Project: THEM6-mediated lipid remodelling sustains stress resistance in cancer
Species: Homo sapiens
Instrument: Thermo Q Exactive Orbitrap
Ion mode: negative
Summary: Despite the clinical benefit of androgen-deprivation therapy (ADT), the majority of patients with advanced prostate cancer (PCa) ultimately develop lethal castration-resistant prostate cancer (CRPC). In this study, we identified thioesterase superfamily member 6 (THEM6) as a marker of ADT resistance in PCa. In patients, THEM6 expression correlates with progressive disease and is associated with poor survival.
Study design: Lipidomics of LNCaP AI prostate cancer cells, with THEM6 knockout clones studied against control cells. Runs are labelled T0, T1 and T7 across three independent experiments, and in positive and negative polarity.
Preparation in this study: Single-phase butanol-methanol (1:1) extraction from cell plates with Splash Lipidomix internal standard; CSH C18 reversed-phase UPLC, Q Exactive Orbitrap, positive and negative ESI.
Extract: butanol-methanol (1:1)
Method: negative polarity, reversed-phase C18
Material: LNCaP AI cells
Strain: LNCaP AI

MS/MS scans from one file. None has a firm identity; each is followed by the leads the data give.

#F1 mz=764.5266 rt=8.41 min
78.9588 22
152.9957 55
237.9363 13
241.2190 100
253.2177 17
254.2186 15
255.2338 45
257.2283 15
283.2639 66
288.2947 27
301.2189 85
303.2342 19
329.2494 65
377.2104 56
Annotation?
Ion formula C43H75NO8P-; adduct and structure open. Class: Glycerophospholipids.
Annotated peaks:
- 78.9588 = O3P-
- 152.9957 = C3H6O5P-
- 253.2177 = C16H29O2-
- 255.2338 = C16H31O2-
- 257.2283 = C19H29-
- 283.2639 = C18H35O2-
- 301.2189 = C20H29O2-
- 303.2342 = C20H31O2-
- 329.2494 = C22H33O2-
- 377.2104 = C18H34O6P-

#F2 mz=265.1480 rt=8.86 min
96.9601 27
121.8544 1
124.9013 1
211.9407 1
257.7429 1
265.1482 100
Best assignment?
Tentative formulas, best first: C12H25O4S- (score 0.14, explains 56%). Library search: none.

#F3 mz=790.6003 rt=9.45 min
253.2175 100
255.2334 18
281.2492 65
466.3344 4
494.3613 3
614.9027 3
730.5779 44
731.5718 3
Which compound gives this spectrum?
Probably PC O-34:1, C42H84NO7P, as [M+HCOO]-.
Annotated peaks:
- 253.2175 = C16H29O2-
- 255.2334 = C16H31O2-
- 281.2492 = C18H33O2-
- 730.5779 = C41H81NO7P- (loss of C2H4O2)

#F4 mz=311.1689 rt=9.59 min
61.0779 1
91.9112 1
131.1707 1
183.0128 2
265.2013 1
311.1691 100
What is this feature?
Best ion formula, uncertain: C17H27O3S-. This scan alone may not settle the call.

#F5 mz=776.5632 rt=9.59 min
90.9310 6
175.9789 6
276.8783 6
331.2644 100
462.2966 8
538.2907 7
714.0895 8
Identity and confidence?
Best ion formula, uncertain: C45H79NO7P-. This scan alone may not settle the call.
Annotated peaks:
- 331.2644 = C22H35O2-

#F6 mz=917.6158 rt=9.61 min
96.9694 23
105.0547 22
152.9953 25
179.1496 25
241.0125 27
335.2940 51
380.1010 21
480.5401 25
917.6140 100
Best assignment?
Best ion formula, uncertain: C49H90O13P-.

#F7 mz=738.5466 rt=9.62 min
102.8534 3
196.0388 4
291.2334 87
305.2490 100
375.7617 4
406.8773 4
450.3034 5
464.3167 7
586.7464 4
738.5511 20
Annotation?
Likely formula C42H78NO7P ([M-H]-, ion C42H77NO7P-).
Annotated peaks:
- 196.0388 = C5H11NO5P-
- 291.2334 = C19H31O2-
- 305.2490 = C20H33O2-
- 464.3167 = C23H47NO6P-
- 738.5511 = C42H77NO7P- precursor

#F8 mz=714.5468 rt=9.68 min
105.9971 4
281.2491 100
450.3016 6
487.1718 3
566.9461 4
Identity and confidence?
Best ion formula, uncertain: C40H77NO7P-.
Annotated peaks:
- 281.2491 = C18H33O2-

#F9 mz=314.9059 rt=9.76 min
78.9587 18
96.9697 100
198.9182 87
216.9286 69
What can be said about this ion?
Reads as inorganic or metal-containing ion.

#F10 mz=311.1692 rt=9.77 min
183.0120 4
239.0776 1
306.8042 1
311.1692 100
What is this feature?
Tentatively C11-LAS, CCCCCCC(CCCC)c1ccc(S(=O)(=O)O)cc1 or a related isomer (C17H28O3S, [M-H]-).
Annotated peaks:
- 183.0120 = C8H7O3S-
- 311.1692 = C17H27O3S- precursor
Ranked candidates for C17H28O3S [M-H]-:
- C11-LAS, CCCCCCC(CCCC)c1ccc(S(=O)(=O)O)cc1 (23%)
- 4-undecan-3-ylbenzenesulfonic acid, CCCCCCCCC(CC)c1ccc(S(=O)(=O)O)cc1 (5%)
- 4-undecylbenzenesulfonic acid, CCCCCCCCCCCc1ccc(S(=O)(=O)O)cc1 (4%)
- something else (68%)

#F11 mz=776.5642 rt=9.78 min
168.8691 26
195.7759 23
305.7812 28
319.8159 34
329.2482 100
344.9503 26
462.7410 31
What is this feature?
Likely formula C45H80NO7P ([M-H]-, ion C45H79NO7P-). Much of the strong signal is not assigned to this ion.

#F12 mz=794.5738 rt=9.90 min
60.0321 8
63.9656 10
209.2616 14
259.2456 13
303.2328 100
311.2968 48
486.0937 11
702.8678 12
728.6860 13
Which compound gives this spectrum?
Likely formula C45H82NO8P ([M-H]-, ion C45H81NO8P-). Class: Glycerophospholipids. This scan alone may not settle the call.
Annotated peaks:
- 303.2328 = C20H31O2-
- 311.2968 = C20H39O2-

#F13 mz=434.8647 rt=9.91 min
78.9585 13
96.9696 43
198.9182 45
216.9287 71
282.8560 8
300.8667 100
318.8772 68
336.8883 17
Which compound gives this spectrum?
Reads as inorganic or metal-containing ion.

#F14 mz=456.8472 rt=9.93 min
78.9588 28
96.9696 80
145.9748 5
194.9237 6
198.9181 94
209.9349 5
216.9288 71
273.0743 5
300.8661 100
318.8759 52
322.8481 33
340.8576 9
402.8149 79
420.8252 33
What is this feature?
Reads as inorganic or metal-containing ion.

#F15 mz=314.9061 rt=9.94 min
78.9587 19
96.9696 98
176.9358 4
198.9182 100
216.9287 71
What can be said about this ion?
Reads as inorganic or metal-containing ion.

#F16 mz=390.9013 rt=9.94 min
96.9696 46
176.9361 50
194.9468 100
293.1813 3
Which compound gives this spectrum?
Reads as inorganic or metal-containing ion.

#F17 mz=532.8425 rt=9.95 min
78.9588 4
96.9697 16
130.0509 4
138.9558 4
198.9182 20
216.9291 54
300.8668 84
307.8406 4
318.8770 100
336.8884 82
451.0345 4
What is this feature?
Reads as inorganic or metal-containing ion.

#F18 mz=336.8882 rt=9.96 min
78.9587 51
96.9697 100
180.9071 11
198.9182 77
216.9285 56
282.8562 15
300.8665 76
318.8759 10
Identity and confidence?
Reads as inorganic or metal-containing ion.

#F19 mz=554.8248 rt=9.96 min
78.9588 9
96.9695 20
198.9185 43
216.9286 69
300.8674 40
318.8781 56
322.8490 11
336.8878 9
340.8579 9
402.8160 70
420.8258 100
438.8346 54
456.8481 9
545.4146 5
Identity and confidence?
Reads as inorganic or metal-containing ion.

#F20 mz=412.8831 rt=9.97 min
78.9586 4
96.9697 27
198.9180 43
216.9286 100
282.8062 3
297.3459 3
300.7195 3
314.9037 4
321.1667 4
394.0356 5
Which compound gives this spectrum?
Reads as inorganic or metal-containing ion.

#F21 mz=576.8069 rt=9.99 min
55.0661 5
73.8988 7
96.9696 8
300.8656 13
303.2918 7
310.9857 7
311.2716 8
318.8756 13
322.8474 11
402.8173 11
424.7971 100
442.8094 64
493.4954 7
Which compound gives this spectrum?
Reads as inorganic or metal-containing ion.

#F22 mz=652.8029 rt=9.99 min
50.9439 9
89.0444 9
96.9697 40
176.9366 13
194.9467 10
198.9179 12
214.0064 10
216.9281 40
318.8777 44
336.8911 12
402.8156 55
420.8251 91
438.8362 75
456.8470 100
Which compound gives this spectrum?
Reads as inorganic or metal-containing ion.

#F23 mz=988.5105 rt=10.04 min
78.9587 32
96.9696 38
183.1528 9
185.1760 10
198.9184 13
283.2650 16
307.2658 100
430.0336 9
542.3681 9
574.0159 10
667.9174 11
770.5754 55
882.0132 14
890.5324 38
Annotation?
Neutral losses: H3PO4 to 890.5324. No confident formula. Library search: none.

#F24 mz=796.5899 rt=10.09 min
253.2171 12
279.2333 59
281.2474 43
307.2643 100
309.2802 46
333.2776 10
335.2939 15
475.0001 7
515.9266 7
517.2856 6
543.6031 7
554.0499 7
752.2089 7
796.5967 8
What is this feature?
Likely formula C45H84NO8P ([M-H]-, ion C45H83NO8P-). This scan alone may not settle the call.
Annotated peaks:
- 253.2171 = C16H29O2-
- 279.2333 = C18H31O2-
- 307.2643 = C20H35O2-
- 309.2802 = C20H37O2-

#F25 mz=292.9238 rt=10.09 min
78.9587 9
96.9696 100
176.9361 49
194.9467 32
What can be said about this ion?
Reads as inorganic or metal-containing ion.

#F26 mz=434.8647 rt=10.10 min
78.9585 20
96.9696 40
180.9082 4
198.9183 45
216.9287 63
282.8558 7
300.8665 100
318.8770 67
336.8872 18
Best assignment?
Reads as inorganic or metal-containing ion.

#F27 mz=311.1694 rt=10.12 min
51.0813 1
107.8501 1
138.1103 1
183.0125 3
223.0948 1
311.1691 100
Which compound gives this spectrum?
Tentatively C11-LAS, CCCCCCC(CCCC)c1ccc(S(=O)(=O)O)cc1 or a related isomer (C17H28O3S, [M-H]-).
Annotated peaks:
- 183.0125 = C8H7O3S-
- 311.1691 = C17H27O3S- precursor
Ranked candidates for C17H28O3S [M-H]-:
- C11-LAS, CCCCCCC(CCCC)c1ccc(S(=O)(=O)O)cc1 (35%)
- 4-undecan-3-ylbenzenesulfonic acid, CCCCCCCCC(CC)c1ccc(S(=O)(=O)O)cc1 (14%)
- 4-undecylbenzenesulfonic acid, CCCCCCCCCCCc1ccc(S(=O)(=O)O)cc1 (8%)
- something else (43%)

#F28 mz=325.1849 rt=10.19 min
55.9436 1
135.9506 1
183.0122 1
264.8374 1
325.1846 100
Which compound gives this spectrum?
Best ion formula, uncertain: C18H29O3S-.

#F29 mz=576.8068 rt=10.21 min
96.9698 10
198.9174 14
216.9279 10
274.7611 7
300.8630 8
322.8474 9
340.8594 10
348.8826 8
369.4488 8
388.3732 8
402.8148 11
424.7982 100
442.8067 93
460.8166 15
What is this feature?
Reads as inorganic or metal-containing ion.
